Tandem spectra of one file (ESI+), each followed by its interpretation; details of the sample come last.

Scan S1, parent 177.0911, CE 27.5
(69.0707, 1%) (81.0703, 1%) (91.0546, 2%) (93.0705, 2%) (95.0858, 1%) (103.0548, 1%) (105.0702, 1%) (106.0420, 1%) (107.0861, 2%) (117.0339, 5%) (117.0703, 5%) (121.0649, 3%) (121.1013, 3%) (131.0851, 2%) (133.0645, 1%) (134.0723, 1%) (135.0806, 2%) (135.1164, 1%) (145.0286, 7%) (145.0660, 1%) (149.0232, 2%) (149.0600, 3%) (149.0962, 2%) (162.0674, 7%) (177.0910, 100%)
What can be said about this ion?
Composition C11H13O2+; not identified further. (p = 1.00).
Annotated peaks: 177.0910 C11H13O2+ precursor; 162.0674 C10H10O2+•; 149.0962 C10H13O+ loss of CO; 149.0600 C9H9O2+ loss of C2H4; 145.0660 C10H9O+ loss of CH4O; 135.0806 C9H11O+ loss of C2H2O; 133.0645 C9H9O+ loss of C2H4O; 131.0851 C10H11+ loss of CH2O2; 121.1013 C9H13+ loss of C2O2; 121.0649 C8H9O+ loss of C3H4O; 117.0703 C9H9+ loss of C2H4O2; 117.0339 C8H5O+ loss of C3H8O; 107.0861 C8H11+ loss of C3H2O2; 106.0420 C7H6O+•; 105.0702 C8H9+ loss of C3H4O2; 103.0548 C8H7+ loss of C3H6O2; 95.0858 C7H11+ loss of C4H2O2; 93.0705 C7H9+ loss of C4H4O2; 91.0546 C7H7+ loss of C4H6O2; 81.0703 C6H9+ loss of C5H4O2; 69.0707 C5H9+

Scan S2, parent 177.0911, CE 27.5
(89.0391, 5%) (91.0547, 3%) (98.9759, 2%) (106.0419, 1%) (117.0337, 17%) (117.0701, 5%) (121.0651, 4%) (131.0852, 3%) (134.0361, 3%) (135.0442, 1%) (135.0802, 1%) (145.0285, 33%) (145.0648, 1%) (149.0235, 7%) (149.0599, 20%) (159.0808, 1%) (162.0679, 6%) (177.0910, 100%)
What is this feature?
Composition C11H13O2+; not identified further. (p = 1.00).
Possible structures for C11H14O3 [M+H-H2O]+ (probability): 0.11 Methoxyeugenol, C=CCc1cc(OC)c(O)c(OC)c1; 0.89 none of these
Annotated peaks: 177.0910 C11H13O2+ precursor; 162.0679 C10H10O2+•; 149.0599 C9H9O2+ loss of C2H4; 131.0852 C10H11+ loss of CH2O2; 121.0651 C8H9O+ loss of C3H4O; 117.0701 C9H9+ loss of C2H4O2; 117.0337 C8H5O+ loss of C3H8O; 91.0547 C7H7+ loss of C4H6O2; 89.0391 C7H5+ loss of C4H8O2

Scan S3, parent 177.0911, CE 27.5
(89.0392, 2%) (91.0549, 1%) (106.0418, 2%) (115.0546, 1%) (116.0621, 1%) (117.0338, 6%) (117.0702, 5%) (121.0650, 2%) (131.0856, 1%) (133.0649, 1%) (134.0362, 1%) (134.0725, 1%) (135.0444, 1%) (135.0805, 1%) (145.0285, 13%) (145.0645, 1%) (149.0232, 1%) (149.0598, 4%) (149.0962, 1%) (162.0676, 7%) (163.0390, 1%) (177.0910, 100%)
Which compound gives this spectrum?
Composition C11H13O2+; not identified further. (p = 1.00).
Annotated peaks: 177.0910 C11H13O2+ precursor; 162.0676 C10H10O2+•; 149.0962 C10H13O+ loss of CO; 149.0598 C9H9O2+ loss of C2H4; 145.0645 C10H9O+ loss of CH4O; 135.0805 C9H11O+ loss of C2H2O; 133.0649 C9H9O+ loss of C2H4O; 131.0856 C10H11+ loss of CH2O2; 121.0650 C8H9O+ loss of C3H4O; 117.0702 C9H9+ loss of C2H4O2; 117.0338 C8H5O+ loss of C3H8O; 115.0546 C9H7+ loss of C2H6O2; 106.0418 C7H6O+•; 91.0549 C7H7+ loss of C4H6O2; 89.0392 C7H5+ loss of C4H8O2

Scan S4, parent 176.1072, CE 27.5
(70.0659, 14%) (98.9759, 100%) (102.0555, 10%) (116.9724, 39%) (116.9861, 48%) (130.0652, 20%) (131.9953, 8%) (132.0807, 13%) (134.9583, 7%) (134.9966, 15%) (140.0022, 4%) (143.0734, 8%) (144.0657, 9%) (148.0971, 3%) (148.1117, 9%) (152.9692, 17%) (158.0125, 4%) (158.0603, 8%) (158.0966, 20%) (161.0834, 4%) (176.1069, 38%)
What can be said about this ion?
Likely formula C11H13NO ([M+H]+, ion C11H14NO+). Some main peaks are unassigned, so the spectrum may be mixed.

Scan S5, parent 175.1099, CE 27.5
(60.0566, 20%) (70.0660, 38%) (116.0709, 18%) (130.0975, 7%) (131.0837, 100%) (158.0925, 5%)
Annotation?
Fragments with one fitting formula: 116.0709 C5H10NO2+. No formula scored well. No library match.

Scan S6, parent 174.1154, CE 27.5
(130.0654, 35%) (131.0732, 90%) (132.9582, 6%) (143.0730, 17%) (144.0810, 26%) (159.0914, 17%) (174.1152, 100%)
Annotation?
Precursor loses CH5N to 143.0730. Fragments with one fitting formula: 159.0914 C10H11N2+, 144.0810 C10H10N+, 130.0654 C9H8N+. Often a marker: 159.0914 (tryptophan immonium), 130.0654 (indole methylene); isomers are possible. No formula scored well. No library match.

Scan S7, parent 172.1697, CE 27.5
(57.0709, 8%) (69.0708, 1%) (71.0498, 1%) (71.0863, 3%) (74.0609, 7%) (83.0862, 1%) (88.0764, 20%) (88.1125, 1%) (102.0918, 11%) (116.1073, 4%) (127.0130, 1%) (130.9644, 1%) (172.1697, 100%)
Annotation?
Likely Decanamide, CCCCCCCCCC(N)=O (C10H21NO, [M+H]+). (p = 0.73).
Possible structures for C10H21NO [M+H]+ (probability): 0.73 Decanamide, CCCCCCCCCC(N)=O; 0.27 none of these
Annotated peaks: 172.1697 C10H22NO+ precursor; 116.1073 C6H14NO+ (piece *CCCCCC(N)=O); 102.0918 C5H12NO+ (piece *CCCCC(N)=O); 88.0764 C4H10NO+ (piece *CCCC(N)=O); 74.0609 C3H8NO+ loss of C7H14; 71.0863 C5H11+ (piece *CCCCC); 71.0498 C4H7O+; 69.0708 C5H9+; 57.0709 C4H9+ (piece *CCCC)

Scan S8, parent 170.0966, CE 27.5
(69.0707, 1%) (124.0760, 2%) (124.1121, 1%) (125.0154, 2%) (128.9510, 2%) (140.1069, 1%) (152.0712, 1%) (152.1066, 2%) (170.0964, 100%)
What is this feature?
No formula scored well. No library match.

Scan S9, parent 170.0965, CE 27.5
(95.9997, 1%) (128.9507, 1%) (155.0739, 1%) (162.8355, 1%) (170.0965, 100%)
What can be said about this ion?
Ion formula probably C12H12N+.

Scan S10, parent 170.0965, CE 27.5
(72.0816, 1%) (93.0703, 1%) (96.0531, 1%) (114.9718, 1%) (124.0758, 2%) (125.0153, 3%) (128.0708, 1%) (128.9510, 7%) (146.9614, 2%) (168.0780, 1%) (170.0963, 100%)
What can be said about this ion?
No formula scored well. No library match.

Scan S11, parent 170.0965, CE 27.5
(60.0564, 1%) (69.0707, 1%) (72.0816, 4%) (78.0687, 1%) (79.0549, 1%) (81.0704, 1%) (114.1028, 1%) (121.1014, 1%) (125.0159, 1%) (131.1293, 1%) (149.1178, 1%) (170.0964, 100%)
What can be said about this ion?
Ion formula probably C12H12N+.

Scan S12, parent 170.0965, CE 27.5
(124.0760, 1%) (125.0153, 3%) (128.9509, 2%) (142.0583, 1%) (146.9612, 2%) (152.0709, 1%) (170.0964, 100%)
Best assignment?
No formula scored well. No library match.

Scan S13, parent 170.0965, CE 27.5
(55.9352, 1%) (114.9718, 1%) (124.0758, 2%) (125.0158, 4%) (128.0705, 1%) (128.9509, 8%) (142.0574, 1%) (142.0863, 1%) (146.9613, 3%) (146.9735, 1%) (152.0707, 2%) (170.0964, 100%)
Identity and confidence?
Ion formula probably C12H12N+. This spectrum alone may not be enough to confirm it.

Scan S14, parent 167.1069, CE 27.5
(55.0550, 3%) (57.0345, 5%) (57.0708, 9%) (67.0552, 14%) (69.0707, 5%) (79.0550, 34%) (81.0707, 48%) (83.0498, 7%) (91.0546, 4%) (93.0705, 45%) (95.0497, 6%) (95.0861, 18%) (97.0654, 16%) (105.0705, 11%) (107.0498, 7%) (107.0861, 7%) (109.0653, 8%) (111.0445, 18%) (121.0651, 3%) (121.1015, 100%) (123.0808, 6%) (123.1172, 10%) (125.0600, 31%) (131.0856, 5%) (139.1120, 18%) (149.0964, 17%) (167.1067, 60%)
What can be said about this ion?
Likely formula C10H14O2 ([M+H]+, ion C10H15O2+). (p = 0.77).
Annotated peaks: 167.1067 C10H15O2+ precursor; 149.0964 C10H13O+ loss of H2O; 139.1120 C9H15O+ loss of CO; 131.0856 C10H11+ loss of 2 H2O; 125.0600 C7H9O2+ loss of C3H6; 123.1172 C9H15+ loss of CO2; 123.0808 C8H11O+ loss of C2H4O; 121.1015 C9H13+ loss of CH2O2; 111.0445 C6H7O2+ loss of C4H8; 109.0653 C7H9O+ loss of C3H6O; 107.0861 C8H11+ loss of C2H4O2; 107.0498 C7H7O+ loss of C3H8O; 105.0705 C8H9+ loss of C2H6O2; 97.0654 C6H9O+ loss of C4H6O; 95.0861 C7H11+ loss of C3H4O2; 95.0497 C6H7O+ loss of C4H8O; 93.0705 C7H9+ loss of C3H6O2; 91.0546 C7H7+ loss of C3H8O2; 83.0498 C5H7O+ loss of C5H8O; 81.0707 C6H9+ loss of C4H6O2; 79.0550 C6H7+ loss of C4H8O2; 69.0707 C5H9+ loss of C5H6O2; 67.0552 C5H7+; 57.0708 C4H9+; 57.0345 C3H5O+

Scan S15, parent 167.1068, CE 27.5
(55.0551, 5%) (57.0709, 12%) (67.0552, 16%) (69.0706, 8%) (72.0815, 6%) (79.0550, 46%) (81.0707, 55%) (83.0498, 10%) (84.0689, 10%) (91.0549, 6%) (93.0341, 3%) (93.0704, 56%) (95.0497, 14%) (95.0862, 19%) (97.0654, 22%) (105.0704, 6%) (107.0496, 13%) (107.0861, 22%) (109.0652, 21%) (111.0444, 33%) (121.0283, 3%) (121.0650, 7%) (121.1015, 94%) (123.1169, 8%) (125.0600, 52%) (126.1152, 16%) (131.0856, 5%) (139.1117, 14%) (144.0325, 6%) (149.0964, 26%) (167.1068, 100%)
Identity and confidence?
Likely formula C10H14O2 ([M+H]+, ion C10H15O2+). (p = 0.76).
Annotated peaks: 167.1068 C10H15O2+ precursor; 149.0964 C10H13O+ loss of H2O; 139.1117 C9H15O+ loss of CO; 131.0856 C10H11+ loss of 2 H2O; 125.0600 C7H9O2+ loss of C3H6; 123.1169 C9H15+ loss of CO2; 121.1015 C9H13+ loss of CH2O2; 121.0650 C8H9O+ loss of C2H6O; 111.0444 C6H7O2+ loss of C4H8; 109.0652 C7H9O+ loss of C3H6O; 107.0861 C8H11+ loss of C2H4O2; 107.0496 C7H7O+ loss of C3H8O; 105.0704 C8H9+ loss of C2H6O2; 97.0654 C6H9O+ loss of C4H6O; 95.0862 C7H11+ loss of C3H4O2; 95.0497 C6H7O+ loss of C4H8O; 93.0704 C7H9+ loss of C3H6O2; 91.0549 C7H7+ loss of C3H8O2; 83.0498 C5H7O+ loss of C5H8O; 81.0707 C6H9+ loss of C4H6O2; 79.0550 C6H7+ loss of C4H8O2; 69.0706 C5H9+ loss of C5H6O2; 67.0552 C5H7+; 57.0709 C4H9+; 55.0551 C4H7+

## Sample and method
Study organism: Selaginella moellendorffii
Instrument: Q Exactive
Study: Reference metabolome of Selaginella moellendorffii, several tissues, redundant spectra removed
